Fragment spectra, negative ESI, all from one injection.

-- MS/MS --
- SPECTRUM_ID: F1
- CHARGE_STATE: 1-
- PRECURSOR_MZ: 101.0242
53.4628 (6.43)
59.0135 (100.00) C2H3O2- loss of C2H2O
60.1182 (6.36)
69.6243 (6.65)
72.7301 (7.62)
73.0118 (7.04)
94.3944 (7.04)
Interpretation: Likely formula C4H6O3 ([M-H]-, ion C4H5O3-). This scan alone may not settle the call. Retention 4.7 min. Collision energy 35.
Structure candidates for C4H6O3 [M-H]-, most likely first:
  Acetic anhydride, CC(=O)OC(C)=O (22%)
  something else (78%)

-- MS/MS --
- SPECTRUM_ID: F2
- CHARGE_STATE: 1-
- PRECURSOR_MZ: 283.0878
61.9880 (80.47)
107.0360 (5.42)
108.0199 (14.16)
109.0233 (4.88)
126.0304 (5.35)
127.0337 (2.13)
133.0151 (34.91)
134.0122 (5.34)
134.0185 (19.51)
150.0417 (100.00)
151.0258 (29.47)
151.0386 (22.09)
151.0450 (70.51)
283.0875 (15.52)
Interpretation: The ion is C10H12N5O5-. The selected precursor is its M+1 isotope peak. Retention 4.7 min. Collision energy 35.

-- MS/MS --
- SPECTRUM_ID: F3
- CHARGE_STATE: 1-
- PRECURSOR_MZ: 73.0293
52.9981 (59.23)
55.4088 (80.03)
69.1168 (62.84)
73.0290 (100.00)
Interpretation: The ion is C3H5O2-. May be an in-source fragment. Some main peaks are unassigned, so the spectrum may be mixed. Retention 4.7 min. Collision energy 35.

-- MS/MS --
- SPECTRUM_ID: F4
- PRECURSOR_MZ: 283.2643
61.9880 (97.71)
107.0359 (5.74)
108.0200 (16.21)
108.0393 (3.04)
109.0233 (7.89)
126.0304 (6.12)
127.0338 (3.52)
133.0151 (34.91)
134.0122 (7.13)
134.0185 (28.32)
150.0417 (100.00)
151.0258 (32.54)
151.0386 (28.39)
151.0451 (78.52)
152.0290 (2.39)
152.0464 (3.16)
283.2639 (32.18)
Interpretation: Ion formula probably C18H35O2-. Some main peaks are unassigned, so the spectrum may be mixed. The spectrum may be mixed. Retention 4.8 min. Collision energy 35.

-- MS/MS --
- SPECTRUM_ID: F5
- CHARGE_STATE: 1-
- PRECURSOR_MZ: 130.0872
82.0657 (0.67) C5H8N- loss of CH4O2
84.0814 (1.38) C5H10N- loss of CH2O2
130.0869 (100.00) precursor
Interpretation: The ion is C6H12NO2-. Class: Carboxylic acids and derivatives. Retention 4.8 min. Collision energy 35.

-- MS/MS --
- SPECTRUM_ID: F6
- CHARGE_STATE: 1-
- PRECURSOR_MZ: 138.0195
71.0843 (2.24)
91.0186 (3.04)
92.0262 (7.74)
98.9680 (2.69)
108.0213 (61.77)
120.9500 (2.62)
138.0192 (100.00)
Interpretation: Likely formula C6H5NO3 ([M-H]-, ion C6H4NO3-). Retention 4.8 min. Collision energy 35.

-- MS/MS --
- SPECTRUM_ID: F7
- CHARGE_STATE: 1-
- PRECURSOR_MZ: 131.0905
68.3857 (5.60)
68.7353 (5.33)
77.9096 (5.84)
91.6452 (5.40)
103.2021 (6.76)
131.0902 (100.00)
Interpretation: Ion formula probably C6H12NO2-. The selected precursor is its M+1 isotope peak. Retention 4.8 min. Collision energy 35.

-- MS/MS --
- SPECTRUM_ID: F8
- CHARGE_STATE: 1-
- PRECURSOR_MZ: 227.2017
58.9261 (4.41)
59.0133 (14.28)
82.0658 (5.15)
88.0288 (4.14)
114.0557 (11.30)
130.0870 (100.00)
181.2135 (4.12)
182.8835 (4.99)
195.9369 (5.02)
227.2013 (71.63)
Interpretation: The ion is C14H27O2-. Some main peaks are unassigned, so the spectrum may be mixed. Retention 4.8 min. Collision energy 35.

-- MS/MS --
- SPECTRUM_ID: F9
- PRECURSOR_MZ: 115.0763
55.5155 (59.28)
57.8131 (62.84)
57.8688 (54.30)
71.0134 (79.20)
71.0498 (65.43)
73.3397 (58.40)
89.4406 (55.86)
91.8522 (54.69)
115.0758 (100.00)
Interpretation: The ion is C6H11O2-. Some main peaks are unassigned, so the spectrum may be mixed. Retention 4.8 min. Collision energy 35.

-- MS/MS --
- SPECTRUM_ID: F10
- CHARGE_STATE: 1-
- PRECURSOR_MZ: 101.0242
52.3350 (8.56)
52.9651 (7.52)
59.0135 (100.00) C2H3O2- loss of C2H2O
72.2454 (7.42)
90.3205 (7.69)
92.3197 (8.02)
Interpretation: Likely formula C4H6O3 ([M-H]-, ion C4H5O3-). This scan alone may not settle the call. Retention 4.8 min. Collision energy 35.
Structure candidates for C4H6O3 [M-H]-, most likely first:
  Acetic anhydride, CC(=O)OC(C)=O (22%)
  something else (78%)

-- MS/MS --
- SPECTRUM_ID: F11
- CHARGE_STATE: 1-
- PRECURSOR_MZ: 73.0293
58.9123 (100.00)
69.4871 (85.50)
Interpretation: The ion is C3H5O2-. May be an in-source fragment. Some main peaks are unassigned, so the spectrum may be mixed. Retention 4.8 min. Collision energy 35.

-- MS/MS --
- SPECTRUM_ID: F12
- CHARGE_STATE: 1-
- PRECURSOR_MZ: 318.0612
108.0199 (4.26) C4H2N3O-
133.0151 (18.20)
150.0417 (100.00) C5H4N5O- (piece *n1cnc2c(=O)[nH]c(N)nc21)
282.0840 (56.54) C10H12N5O5- loss of HCl
Interpretation: Likely Guanosine, Nc1nc2c(ncn2C2OC(CO)C(O)C2O)c(=O)[nH]1 (C10H13N5O5, [M+Cl]-). Class: Purine nucleosides. Retention 4.8 min. Collision energy 35.
Structure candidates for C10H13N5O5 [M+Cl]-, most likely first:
  Guanosine, Nc1nc2c(ncn2C2OC(CO)C(O)C2O)c(=O)[nH]1 (87%)
  something else (13%)

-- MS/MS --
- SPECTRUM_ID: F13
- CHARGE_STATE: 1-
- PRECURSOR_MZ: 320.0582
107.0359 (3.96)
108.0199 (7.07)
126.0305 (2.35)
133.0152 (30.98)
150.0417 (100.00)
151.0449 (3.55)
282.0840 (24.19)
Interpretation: Likely Guanosine, Nc1nc2c(ncn2C2OC(CO)C(O)C2O)c(=O)[nH]1 (C10H13N5O5, [M+Cl]-). The selected precursor is its M+2 isotope peak. Retention 4.8 min. Collision energy 35.

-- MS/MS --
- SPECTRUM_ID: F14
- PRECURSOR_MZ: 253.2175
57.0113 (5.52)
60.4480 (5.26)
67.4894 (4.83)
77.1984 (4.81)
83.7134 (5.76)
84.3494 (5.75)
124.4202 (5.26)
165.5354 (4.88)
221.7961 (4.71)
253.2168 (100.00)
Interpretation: Ion formula probably C16H29O2-. This scan alone may not settle the call. Retention 4.9 min. Collision energy 35.

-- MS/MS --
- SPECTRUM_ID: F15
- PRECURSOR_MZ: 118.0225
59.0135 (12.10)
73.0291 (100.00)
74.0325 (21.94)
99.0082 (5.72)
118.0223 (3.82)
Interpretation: Likely Succinic acid, O=C(O)CCC(=O)O (C4H6O4, [M-H]-). The selected precursor is its M+1 isotope peak. Retention 4.9 min. Collision energy 35.

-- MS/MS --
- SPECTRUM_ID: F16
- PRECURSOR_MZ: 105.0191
59.0135 (100.00) C2H3O2- loss of CH2O2
105.0188 (2.42) precursor
Interpretation: The ion is C3H5O4-. This scan alone may not settle the call. Retention 4.9 min. Collision energy 35.

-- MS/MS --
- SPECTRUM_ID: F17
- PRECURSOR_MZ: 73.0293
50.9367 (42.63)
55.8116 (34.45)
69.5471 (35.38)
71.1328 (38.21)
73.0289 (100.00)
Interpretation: The ion is C3H5O2-. May be an in-source fragment. Some main peaks are unassigned, so the spectrum may be mixed. Retention 4.9 min. Collision energy 35.

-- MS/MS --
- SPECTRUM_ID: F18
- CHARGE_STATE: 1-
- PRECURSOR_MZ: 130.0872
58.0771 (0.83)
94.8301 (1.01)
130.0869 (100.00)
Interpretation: Ion formula probably C6H12NO2-. This scan alone may not settle the call. Retention 5.0 min. Collision energy 35.

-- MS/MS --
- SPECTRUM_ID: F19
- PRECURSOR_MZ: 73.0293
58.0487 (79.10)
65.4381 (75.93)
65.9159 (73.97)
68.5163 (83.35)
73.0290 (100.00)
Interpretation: Ion formula probably C3H5O2-. May be an in-source fragment. Some main peaks are unassigned, so the spectrum may be mixed. Retention 5.0 min. Collision energy 35.

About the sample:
Species: Vibrio cholerae
Mass spectrometer: Thermo Fusion Orbitrap
Sample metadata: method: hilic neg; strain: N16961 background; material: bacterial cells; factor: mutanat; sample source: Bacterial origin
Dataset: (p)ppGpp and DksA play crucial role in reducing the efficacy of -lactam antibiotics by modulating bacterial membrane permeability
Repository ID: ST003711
